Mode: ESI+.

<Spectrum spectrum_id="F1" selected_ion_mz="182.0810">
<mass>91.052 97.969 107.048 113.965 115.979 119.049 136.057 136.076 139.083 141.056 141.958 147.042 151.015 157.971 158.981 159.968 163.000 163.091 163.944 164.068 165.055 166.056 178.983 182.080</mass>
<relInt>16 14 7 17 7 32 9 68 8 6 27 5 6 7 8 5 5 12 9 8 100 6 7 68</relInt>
<assignment>"" "" "C7H7O+ hydroxybenzyl" "" "" "C8H7O+" "" "C8H10NO+ tyrosine immonium" "" "" "" "" "" "" "" "" "" "" "" "" "C9H9O3+" "" "" "C9H12NO3+ (precursor)"</assignment>
</Spectrum>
[M+H]+ of C9H11NO3, probably Tyrosine, NC(Cc1ccc(O)cc1)C(=O)O. Class: Carboxylic acids and derivatives. A better scan would help confirm this. Confidence 0.77. Retention time: 0.6 min.
Structure candidates for C9H11NO3 [M+H]+, most likely first: Tyrosine, NC(Cc1ccc(O)cc1)C(=O)O: 77%; none of these: 23%

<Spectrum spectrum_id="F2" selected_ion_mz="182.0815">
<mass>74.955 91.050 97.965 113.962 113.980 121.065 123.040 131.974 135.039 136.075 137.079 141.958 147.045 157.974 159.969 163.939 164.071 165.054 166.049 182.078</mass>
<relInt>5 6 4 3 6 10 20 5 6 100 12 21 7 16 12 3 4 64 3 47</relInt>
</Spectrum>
Precursor loses NH3 to 165.054, CH2O2 to 136.075. Formula candidates: C9H12NO3+ 0.92. Top candidate: [M+H]+ of C9H11NO3. Under C9H12NO3+: peaks explained: 165.054 C9H9O3+, 147.045 C9H7O2+, 136.075 C8H10NO+, 121.065 C8H9O+. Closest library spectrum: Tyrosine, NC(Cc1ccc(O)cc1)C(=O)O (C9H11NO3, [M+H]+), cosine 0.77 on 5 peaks; too weak to name it. Retention time: 0.6 min.

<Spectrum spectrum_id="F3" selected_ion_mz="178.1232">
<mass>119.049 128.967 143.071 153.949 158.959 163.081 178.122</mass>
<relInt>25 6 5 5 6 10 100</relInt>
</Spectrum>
The ion is C11H16NO+. A better scan would help confirm this. Retention time: 1.9 min.

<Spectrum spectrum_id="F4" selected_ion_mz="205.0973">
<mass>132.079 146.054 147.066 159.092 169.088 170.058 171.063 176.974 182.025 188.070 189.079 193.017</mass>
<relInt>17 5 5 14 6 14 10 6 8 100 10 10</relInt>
<assignment>"C9H10N+ (*Cc1c[nH]c2ccccc12)" "" "" "C10H11N2+ tryptophan immonium" "" "" "" "" "" "C11H10NO2+" "" ""</assignment>
</Spectrum>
[M+H]+ of C11H12N2O2, probably Tryptophan, NC(Cc1c[nH]c2ccccc12)C(=O)O. Class: Indoles and derivatives. A better scan would help confirm this. Confidence 0.79. Retention time: 2.1 min.
Structure candidates for C11H12N2O2 [M+H]+, most likely first: Tryptophan, NC(Cc1c[nH]c2ccccc12)C(=O)O: 79%; none of these: 21%

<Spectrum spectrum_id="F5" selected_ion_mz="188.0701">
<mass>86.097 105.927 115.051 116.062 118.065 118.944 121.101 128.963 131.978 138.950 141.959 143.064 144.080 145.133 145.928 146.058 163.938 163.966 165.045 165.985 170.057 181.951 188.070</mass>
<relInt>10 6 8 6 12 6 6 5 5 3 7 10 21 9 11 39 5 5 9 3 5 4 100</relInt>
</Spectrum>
The ion is C11H10NO2+. Retention time: 2.2 min.

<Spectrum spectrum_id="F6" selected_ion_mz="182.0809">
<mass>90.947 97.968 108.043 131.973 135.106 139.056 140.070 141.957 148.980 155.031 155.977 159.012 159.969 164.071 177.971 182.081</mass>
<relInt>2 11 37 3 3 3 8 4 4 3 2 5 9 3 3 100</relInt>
<assignment>"" "" "C6H6NO+" "" "" "" "C7H10NO2+" "" "" "" "" "" "" "C9H10NO2+" "" "C9H12NO3+ (precursor)"</assignment>
</Spectrum>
Ion C9H12NO3+, likely [M+H]+ of C9H11NO3; structure open. A better scan would help confirm this. Confidence 0.73. Retention time: 2.3 min.

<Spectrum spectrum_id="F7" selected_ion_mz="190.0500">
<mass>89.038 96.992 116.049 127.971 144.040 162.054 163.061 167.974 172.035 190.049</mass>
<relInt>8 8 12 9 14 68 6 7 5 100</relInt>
<assignment>"C7H5+" "C4HO3+" "C8H6N+" "" "" "C9H8NO2+" "" "" "" "C10H8NO3+ (precursor)"</assignment>
</Spectrum>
[M+H]+ of C10H7NO3, probably Kynurenic acid, O=C(O)c1cc(=O)c2ccccc2[nH]1. Class: Quinolines and derivatives. Confidence 0.77. Retention time: 2.3 min.
Structure candidates for C10H7NO3 [M+H]+, most likely first: Kynurenic acid, O=C(O)c1cc(=O)c2ccccc2[nH]1: 77%; 8-hydroxy-2-quinolinecarboxylic acid, O=C(O)c1ccc2cccc(O)c2n1: 5%; none of these: 18%

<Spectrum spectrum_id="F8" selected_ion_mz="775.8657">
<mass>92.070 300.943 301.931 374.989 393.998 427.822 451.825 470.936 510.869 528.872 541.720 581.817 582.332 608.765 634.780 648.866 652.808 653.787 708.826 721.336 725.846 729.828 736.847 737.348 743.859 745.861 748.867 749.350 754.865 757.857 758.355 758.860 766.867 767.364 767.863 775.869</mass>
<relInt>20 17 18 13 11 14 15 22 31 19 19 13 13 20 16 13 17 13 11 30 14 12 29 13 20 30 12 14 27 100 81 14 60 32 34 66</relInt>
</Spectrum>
Precursor loses H2O to 757.857. Fragments with one fitting formula: 92.070 C3H10NO2+. No confident formula. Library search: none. Retention time: 2.4 min.

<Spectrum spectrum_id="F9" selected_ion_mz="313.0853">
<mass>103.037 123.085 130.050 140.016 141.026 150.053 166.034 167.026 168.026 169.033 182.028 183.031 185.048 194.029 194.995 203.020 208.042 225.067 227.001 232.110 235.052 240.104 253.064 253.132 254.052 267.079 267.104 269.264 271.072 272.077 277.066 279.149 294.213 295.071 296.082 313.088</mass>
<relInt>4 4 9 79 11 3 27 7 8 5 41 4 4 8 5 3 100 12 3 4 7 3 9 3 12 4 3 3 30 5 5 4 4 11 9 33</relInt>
<assignment>"" "" "C5H8NO3+" "C6H6NOS+" "" "" "" "C7H7N2OS+" "" "" "" "" "C5H13O5S+" "" "" "" "C10H10NO2S+" "" "" "" "C11H11N2O2S+" "" "C11H13N2O3S+" "" "" "" "" "" "" "" "" "" "" "" "" "C13H17N2O5S+ (precursor)"</assignment>
</Spectrum>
Tentatively Acetaminophen mercapturate, CC(=O)Nc1ccc(O)c(SCC(NC(C)=O)C(=O)O)c1 (C13H16N2O5S, [M+H]+). Class: Carboxylic acids and derivatives. A better scan would help confirm this. Confidence 0.68. Retention time: 2.4 min.
Structure candidates for C13H16N2O5S [M+H]+, most likely first: Acetaminophen mercapturate, CC(=O)Nc1ccc(O)c(SCC(NC(C)=O)C(=O)O)c1: 68%; none of these: 32%

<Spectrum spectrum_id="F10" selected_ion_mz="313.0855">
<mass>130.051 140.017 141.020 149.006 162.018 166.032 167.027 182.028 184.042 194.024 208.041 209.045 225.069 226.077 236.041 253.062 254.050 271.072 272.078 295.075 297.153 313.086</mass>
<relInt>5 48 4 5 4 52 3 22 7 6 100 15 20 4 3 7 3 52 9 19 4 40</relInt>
<assignment>"" "C6H6NOS+" "" "" "" "C8H8NOS+" "" "C8H8NO2S+ (*Sc1cc(NC(C)=O)ccc1O)" "C8H10NO2S+ (*Sc1cc(NC(C)=O)ccc1O)" "" "C10H10NO2S+" "" "C10H13N2O2S+" "" "" "" "" "" "" "C13H15N2O4S+" "" "C13H17N2O5S+ (precursor)"</assignment>
</Spectrum>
[M+H]+ of C13H16N2O5S, probably Acetaminophen mercapturate, CC(=O)Nc1ccc(O)c(SCC(NC(C)=O)C(=O)O)c1. Class: Carboxylic acids and derivatives. Confidence 0.73. Retention time: 2.4 min.
Structure candidates for C13H16N2O5S [M+H]+, most likely first: Acetaminophen mercapturate, CC(=O)Nc1ccc(O)c(SCC(NC(C)=O)C(=O)O)c1: 73%; none of these: 27%

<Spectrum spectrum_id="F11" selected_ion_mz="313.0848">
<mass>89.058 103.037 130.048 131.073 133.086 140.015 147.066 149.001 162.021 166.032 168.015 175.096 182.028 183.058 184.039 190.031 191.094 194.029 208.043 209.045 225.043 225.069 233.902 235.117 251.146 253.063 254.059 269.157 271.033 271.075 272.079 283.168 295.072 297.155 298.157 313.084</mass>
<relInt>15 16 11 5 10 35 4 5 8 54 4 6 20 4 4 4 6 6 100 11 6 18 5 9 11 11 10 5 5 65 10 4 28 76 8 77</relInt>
<assignment>"" "" "" "" "" "" "C6H11O4+" "C3H5N2O3S+" "C5H8NO3S+ (*SCC(NC(C)=O)C(=O)O)" "C8H8NOS+" "" "" "" "C8H11N2OS+" "C11H6NO2+" "C10H8NOS+" "" "" "C10H10NO2S+" "" "" "C10H13N2O2S+" "" "" "" "C11H13N2O3S+" "" "" "" "C11H15N2O4S+" "" "" "" "" "" "C13H17N2O5S+ (precursor)"</assignment>
</Spectrum>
[M+H]+ of C13H16N2O5S, probably Acetaminophen mercapturate, CC(=O)Nc1ccc(O)c(SCC(NC(C)=O)C(=O)O)c1. Class: Carboxylic acids and derivatives. Confidence 0.71. Retention time: 2.5 min.
Structure candidates for C13H16N2O5S [M+H]+, most likely first: Acetaminophen mercapturate, CC(=O)Nc1ccc(O)c(SCC(NC(C)=O)C(=O)O)c1: 71%; none of these: 29%

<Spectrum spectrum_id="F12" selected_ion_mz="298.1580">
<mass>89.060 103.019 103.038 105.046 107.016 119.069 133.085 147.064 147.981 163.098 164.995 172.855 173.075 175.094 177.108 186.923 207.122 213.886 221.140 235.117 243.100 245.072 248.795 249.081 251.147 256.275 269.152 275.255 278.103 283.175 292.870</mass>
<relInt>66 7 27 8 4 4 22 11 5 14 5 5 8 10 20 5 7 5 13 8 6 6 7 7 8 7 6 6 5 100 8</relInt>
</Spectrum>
Fragments with one fitting formula: 89.060 C4H9O2+. No confident formula. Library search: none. Retention time: 2.5 min.

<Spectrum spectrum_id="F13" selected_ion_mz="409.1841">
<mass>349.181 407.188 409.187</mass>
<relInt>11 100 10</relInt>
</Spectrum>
Ion formula probably C16H34KO9+. This ion alone may not settle the call. Much of the strong signal is not assigned to this ion. Retention time: 2.7 min.

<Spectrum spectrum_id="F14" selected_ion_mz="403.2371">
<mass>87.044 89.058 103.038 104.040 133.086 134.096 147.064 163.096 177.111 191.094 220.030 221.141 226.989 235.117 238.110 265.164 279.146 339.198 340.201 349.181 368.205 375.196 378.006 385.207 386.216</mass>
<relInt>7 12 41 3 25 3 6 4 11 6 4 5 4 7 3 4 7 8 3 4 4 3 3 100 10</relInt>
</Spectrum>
Probably not a sample metabolite as such: magnesium adduct ion, MgC14H36N4O6Na+. Confidence 0.73. Retention time: 2.7 min.

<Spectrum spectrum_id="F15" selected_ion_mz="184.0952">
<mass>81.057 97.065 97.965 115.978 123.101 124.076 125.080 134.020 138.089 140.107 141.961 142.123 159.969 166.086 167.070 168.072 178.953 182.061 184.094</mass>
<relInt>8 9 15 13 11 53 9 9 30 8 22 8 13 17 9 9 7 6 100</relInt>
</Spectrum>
Precursor loses CH2O2 to 138.089. Fragments with one fitting formula: 140.107 C8H14NO+. No confident formula. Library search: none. Retention time: 2.7 min.

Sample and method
Organism: Homo sapiens
MS platform: maXis
Study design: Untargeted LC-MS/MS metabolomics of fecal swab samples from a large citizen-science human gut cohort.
Clinical group: unhealthy (not otherwise specified)
Extract: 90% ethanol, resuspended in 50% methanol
Material: feces
Data set: AmericanGut3K dataset
